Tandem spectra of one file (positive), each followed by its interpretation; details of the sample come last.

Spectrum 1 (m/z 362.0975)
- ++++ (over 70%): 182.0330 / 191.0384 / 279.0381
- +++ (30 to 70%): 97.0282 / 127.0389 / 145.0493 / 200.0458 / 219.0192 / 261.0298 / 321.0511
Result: Mass differences fit C6H10O5 to 200.0458, C6H12O6 to 182.0330. Eluted at 0.4 min.

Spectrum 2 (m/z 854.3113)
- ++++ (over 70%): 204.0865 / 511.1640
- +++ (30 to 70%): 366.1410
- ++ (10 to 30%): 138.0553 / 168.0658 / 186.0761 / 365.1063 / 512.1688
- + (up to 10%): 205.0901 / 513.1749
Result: [M+H]+ of C32H55NO25; probably Glycan LNFP I, CC(=O)NC1C(OC2C(O)C(CO)OC(OC3C(CO)OC(O)C(O)C3O)C2O)OC(CO)C(O)C1OC1OC(CO)C(O)C(O)C1OC1OC(C)C(O)C(O)C1O or a near isomer. Class: Organooxygen compounds. A better scan would help confirm this. Eluted at 0.4 min.
Assigned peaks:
511.1640 C20H31O15+
366.1410 C14H24NO10+
365.1063 C14H21O11+
204.0865 C8H14NO5+
186.0761 C8H12NO4+
168.0658 C8H10NO3+
138.0553 C7H8NO2+
Candidates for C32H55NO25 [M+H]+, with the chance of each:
0.04 CC(=O)NC1C(OC2C(CO)OC(OC3C(CO)OC(O)C(O)C3O)C(O)C2O)OC(CO)C(OC2OC(CO)C(O)C(O)C2O)C1OC1OC(C)C(O)C(O)C1O
0.04 Glycan LNFP III, CC(=O)NC1C(OC2C(O)C(CO)OC(OC3C(CO)OC(O)C(O)C3O)C2O)OC(CO)C(OC2OC(CO)C(O)C(O)C2O)C1OC1OC(C)C(O)C(O)C1O
0.03 Glycan LNFP I, CC(=O)NC1C(OC2C(O)C(CO)OC(OC3C(CO)OC(O)C(O)C3O)C2O)OC(CO)C(O)C1OC1OC(CO)C(O)C(O)C1OC1OC(C)C(O)C(O)C1O
0.03 Lacto-N-fucopentaose-2, CC(=O)NC1C(OC2C(O)C(CO)OC(OC(C(O)CO)C(O)C(O)C=O)C2O)OC(CO)C(OC2OC(C)C(O)C(O)C2O)C1OC1OC(CO)C(O)C(O)C1O
0.03 CC(=O)NC1C(OC2C(O)C(CO)OC(OC3C(CO)OC(O)C(O)C3O)C2O)OC(CO)C(OC2OC(C)C(O)C(O)C2O)C1OC1OC(CO)C(O)C(O)C1O
0.83 none of these

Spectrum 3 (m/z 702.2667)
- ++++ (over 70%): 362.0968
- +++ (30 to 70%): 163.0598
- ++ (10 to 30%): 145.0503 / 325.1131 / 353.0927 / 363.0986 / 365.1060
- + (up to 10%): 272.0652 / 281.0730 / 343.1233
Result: No annotation. Eluted at 0.4 min.

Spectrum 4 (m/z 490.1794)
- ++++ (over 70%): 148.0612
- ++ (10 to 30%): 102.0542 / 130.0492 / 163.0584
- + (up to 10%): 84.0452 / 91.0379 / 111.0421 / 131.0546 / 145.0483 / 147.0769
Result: Reads as magnesium adduct ion (MgC17H30N4O11+). Eluted at 0.5 min.

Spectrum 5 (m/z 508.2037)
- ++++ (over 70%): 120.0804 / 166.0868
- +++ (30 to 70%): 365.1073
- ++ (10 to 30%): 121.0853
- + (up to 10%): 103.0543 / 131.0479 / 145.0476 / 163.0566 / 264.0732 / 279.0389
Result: Low-mass fragments fit 120.0804 C8H10N+, 103.0543 C8H7+. Commonly read as 120.0804 (phenylalanine immonium), though other structures fit. Eluted at 0.5 min.

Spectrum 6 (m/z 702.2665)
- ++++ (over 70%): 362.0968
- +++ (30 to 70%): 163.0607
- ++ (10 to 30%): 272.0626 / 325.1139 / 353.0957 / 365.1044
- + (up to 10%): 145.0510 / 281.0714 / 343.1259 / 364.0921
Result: Unassigned. Eluted at 0.6 min.

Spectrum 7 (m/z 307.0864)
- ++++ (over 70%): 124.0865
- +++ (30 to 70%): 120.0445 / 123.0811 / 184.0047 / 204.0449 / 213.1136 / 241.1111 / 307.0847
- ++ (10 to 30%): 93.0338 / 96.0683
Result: Likely Cc1cc(C)nc(NS(=O)(=O)c2ccc(NC=O)cc2)n1 (C13H14N4O3S, [M+H]+). Eluted at 2.6 min.
Assigned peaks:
307.0847 C13H15N4O3S+ (precursor)
213.1136 C12H13N4+
204.0449 C6H10N3O3S+
184.0047 C5H4N4O2S+•
124.0865 C6H10N3+ from *Nc1nc(C)cc(C)n1
123.0811 C8H11O+
120.0445 C7H6NO+ from *c1ccc(NC=O)cc1
93.0338 C6H5O+
Candidates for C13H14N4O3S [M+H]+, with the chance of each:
0.71 Cc1cc(C)nc(NS(=O)(=O)c2ccc(NC=O)cc2)n1
0.29 none of these

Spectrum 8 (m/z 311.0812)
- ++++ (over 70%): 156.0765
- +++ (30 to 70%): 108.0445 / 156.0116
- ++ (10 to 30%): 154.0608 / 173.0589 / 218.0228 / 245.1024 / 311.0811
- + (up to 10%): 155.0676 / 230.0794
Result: Likely Sulfadimethoxine, COc1cc(NS(=O)(=O)c2ccc(N)cc2)nc(OC)n1 (C12H14N4O4S, [M+H]+). Class: Benzene and substituted derivatives. Eluted at 3.8 min.
Assigned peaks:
311.0811 C12H15N4O4S+ (precursor)
245.1024 C12H13N4O2+
218.0228 C6H8N3O4S+ from *S(=O)(=O)Nc1cc(OC)nc(OC)n1
156.0765 C6H10N3O2+ from *Nc1cc(OC)nc(OC)n1
156.0116 C6H6NO2S+ from *S(=O)(=O)c1ccc(N)cc1
154.0608 C6H8N3O2+ from *Nc1cc(OC)nc(OC)n1
108.0445 C6H6NO+
Candidates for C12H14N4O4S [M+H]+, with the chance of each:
0.79 Sulfadimethoxine, COc1cc(NS(=O)(=O)c2ccc(N)cc2)nc(OC)n1
0.09 sulphamoprine, COc1cc(OC)nc(NS(=O)(=O)c2ccc(N)cc2)n1
0.05 Sulfadoxine, COc1ncnc(NS(=O)(=O)c2ccc(N)cc2)c1OC
0.07 none of these

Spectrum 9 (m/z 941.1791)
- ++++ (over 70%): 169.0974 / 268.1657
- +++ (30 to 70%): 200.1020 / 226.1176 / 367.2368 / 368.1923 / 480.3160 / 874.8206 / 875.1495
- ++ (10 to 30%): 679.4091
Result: Low-mass fragments fit 169.0974 C8H13N2O2+. Eluted at 3.9 min.

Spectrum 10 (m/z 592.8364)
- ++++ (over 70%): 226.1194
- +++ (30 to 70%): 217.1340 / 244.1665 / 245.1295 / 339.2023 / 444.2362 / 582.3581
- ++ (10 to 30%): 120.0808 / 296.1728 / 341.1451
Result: Low-mass fragments fit 120.0808 C8H10N+. Commonly read as 120.0808 (phenylalanine immonium), though other structures fit. Eluted at 4.0 min.

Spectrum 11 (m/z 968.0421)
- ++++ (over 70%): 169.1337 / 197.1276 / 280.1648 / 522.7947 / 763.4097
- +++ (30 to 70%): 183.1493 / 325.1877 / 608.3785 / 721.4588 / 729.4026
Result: Low-mass fragments fit 169.1337 C9H17N2O+. Eluted at 4.4 min.

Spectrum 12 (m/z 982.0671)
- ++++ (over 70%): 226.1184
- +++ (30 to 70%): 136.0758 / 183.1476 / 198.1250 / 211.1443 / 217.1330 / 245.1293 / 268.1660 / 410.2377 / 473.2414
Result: Low-mass fragments fit 136.0758 C8H10NO+. Commonly read as 136.0758 (tyrosine immonium), though other structures fit. Eluted at 4.7 min.

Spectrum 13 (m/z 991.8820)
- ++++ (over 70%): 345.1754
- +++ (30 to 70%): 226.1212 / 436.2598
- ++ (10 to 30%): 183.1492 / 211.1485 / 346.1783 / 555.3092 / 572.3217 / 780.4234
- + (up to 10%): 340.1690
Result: No confident match or formula. Eluted at 4.8 min.

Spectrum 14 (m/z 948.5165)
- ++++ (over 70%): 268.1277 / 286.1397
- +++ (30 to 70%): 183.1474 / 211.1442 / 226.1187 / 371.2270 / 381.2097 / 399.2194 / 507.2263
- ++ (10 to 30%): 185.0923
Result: No annotation. Eluted at 4.8 min.

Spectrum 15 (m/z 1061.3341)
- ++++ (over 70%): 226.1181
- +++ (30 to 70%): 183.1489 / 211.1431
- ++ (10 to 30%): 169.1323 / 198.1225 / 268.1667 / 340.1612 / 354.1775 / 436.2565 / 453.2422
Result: Not annotated. Eluted at 5.1 min.

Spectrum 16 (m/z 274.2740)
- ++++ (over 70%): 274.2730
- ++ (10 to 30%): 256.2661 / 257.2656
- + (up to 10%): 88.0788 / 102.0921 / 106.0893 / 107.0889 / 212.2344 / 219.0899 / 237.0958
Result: Ion formula C16H36NO2+; adduct and structure open. Eluted at 5.3 min.

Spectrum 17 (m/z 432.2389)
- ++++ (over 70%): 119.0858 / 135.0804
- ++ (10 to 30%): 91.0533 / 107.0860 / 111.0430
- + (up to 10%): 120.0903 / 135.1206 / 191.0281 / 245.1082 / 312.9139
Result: Tentative composition C24H34NO6+. Eluted at 5.8 min.
Assigned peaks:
135.0804 C9H11O+
119.0858 C9H11+
107.0860 C8H11+
91.0533 C7H7+

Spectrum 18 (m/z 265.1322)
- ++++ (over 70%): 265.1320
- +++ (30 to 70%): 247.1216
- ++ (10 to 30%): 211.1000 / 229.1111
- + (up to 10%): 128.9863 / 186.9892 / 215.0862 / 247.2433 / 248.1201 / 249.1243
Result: Tentative composition C17H17N2O+. A better scan would help confirm this. Eluted at 6.1 min.

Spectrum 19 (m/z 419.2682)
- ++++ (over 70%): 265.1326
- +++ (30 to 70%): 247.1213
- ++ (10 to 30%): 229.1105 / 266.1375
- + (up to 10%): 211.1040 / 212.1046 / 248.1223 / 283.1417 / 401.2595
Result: Candidate ion formulas, none certain: C19H39N4O4S+ (score 0.10, explains 62%). Eluted at 6.1 min.

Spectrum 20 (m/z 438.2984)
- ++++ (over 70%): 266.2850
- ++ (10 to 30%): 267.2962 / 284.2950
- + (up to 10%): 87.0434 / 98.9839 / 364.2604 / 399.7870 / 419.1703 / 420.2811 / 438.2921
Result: Likely the lipid LPE O-16:1 (C21H44NO6P, [M+H]+). Eluted at 6.7 min.
Assigned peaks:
364.2604 C18H39NO4P+
284.2950 C18H38NO+
266.2850 C18H36N+
98.9839 H4O4P+
87.0434 C4H7O2+

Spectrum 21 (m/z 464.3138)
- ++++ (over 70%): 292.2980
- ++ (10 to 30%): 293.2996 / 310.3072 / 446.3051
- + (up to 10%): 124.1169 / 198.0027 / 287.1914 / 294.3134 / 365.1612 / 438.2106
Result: Ion formula C23H47NO6P+; adduct and structure open. Eluted at 6.8 min.

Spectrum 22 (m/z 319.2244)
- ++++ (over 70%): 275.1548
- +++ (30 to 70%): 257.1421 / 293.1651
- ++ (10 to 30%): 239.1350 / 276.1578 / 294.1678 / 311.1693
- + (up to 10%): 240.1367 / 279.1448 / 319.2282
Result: Tentative composition C18H32NaO3+. Another ion of the same compound would help confirm this. Much of the strong signal is not assigned to this ion. Eluted at 7.0 min.

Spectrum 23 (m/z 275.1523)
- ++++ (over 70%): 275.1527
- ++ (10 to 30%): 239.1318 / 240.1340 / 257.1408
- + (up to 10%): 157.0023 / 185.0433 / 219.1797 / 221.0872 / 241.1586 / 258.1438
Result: Mass differences fit H2O to 257.1408, 2 H2O to 239.1318. Eluted at 7.0 min.

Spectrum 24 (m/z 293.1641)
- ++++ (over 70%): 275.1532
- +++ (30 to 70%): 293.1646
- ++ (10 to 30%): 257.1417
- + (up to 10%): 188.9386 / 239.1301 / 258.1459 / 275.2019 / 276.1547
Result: Mass differences fit H2O to 275.1532. Candidate ion formulas, none certain: C19H21N2O+ (score 0.97, explains 36%). The first would be C19H20N2O as [M+H]+. Eluted at 7.0 min.

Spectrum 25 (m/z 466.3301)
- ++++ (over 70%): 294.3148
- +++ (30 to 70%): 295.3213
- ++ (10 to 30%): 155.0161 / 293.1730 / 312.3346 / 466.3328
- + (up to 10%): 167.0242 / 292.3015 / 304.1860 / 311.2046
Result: A weak lead: LPE O-18:1, C23H48NO6P, [M+H]+. Eluted at 7.3 min.
Assigned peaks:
466.3328 C23H49NO6P+ (precursor)
294.3148 C20H40N+
292.3015 C20H38N+

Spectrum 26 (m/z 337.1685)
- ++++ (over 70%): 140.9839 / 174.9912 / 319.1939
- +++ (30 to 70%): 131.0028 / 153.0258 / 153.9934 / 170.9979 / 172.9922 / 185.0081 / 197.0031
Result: Reads as metal adduct ion. A better scan would help confirm this. Eluted at 8.2 min.

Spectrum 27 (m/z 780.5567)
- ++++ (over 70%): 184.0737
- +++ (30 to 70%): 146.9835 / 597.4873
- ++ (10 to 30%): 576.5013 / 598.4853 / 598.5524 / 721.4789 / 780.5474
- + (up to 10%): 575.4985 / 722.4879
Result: Tentative composition C42H80NNaO8P+. Eluted at 8.3 min.
Assigned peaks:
780.5474 C42H80NNaO8P+ (precursor)
721.4789 C39H71NaO8P+
598.5524 C38H73NNaO2+
146.9835 C4H4O4P+

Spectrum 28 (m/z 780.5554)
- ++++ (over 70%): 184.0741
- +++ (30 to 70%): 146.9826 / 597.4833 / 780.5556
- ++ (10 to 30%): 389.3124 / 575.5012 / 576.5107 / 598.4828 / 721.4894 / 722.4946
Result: A weak lead: PC 36:5, C44H78NO8P, [M+H]+. Eluted at 8.4 min.
Assigned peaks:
780.5556 C44H79NO8P+ (precursor)
597.4833 C32H70O7P+
576.5107 C33H71NO4P+
575.5012 C37H67O4+
184.0741 C5H15NO4P+

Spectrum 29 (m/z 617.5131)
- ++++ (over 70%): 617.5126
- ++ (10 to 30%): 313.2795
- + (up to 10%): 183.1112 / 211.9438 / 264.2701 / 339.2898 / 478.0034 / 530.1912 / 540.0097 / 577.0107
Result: Tentative composition C37H70NaO5+. A better scan would help confirm this. Eluted at 8.4 min.

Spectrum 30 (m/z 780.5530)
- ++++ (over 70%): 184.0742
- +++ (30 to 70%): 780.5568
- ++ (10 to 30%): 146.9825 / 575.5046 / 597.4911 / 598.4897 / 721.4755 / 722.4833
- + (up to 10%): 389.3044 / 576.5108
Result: Tentative composition C42H80NNaO8P+. Class: Glycerophospholipids. Eluted at 8.5 min.
Assigned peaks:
780.5568 C42H80NNaO8P+ (precursor)
722.4833 C39H72NaO8P+•
721.4755 C39H71NaO8P+
597.4911 C39H65O4+
575.5046 C37H67O4+
146.9825 C2H5NaO4P+

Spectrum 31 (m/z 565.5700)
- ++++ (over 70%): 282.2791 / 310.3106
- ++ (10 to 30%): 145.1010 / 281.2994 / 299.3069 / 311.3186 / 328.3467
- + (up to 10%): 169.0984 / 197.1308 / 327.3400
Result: [M+H]+ of C36H72N2O2; a weak lead is N-[2-(hexadecanoylamino)ethyl]octadecanamide, CCCCCCCCCCCCCCCCCC(=O)NCCNC(=O)CCCCCCCCCCCCCCC or something close to it. A better scan would help confirm this. Eluted at 9.2 min.
Assigned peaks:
310.3106 C20H40NO+
299.3069 C18H39N2O+
282.2791 C18H36NO+
145.1010 C11H13+
Candidates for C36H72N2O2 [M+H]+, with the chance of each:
0.64 N-[2-(hexadecanoylamino)ethyl]octadecanamide, CCCCCCCCCCCCCCCCCC(=O)NCCNC(=O)CCCCCCCCCCCCCCC
0.36 none of these

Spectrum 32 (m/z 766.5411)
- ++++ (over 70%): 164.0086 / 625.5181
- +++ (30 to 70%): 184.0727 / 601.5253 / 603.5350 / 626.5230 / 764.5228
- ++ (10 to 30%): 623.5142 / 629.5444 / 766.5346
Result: Ion formula C43H77NO8P+; adduct and structure open. Eluted at 9.2 min.

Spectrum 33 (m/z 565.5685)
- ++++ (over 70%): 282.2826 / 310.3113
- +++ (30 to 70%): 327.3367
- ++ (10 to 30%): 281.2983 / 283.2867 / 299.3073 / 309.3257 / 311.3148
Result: Ion formula C36H73N2O2+; adduct and structure open. Eluted at 9.5 min.
Assigned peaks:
327.3367 C20H43N2O+
310.3113 C20H40NO+
309.3257 C20H41N2+
299.3073 C18H39N2O+

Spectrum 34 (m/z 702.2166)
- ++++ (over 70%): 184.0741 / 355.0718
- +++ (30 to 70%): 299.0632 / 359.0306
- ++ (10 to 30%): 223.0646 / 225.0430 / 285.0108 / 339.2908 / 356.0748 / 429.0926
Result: Reads as siloxane background ion. Eluted at 9.5 min.

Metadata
Organism or sample type: Homo sapiens
MS platform: maXis
This injection: method: positive ESI, C18 RP-UPLC, maXis Impact, 10 uL injection; material: breast milk; extract: methanol-water (4:1); clinical group: healthy
MassIVE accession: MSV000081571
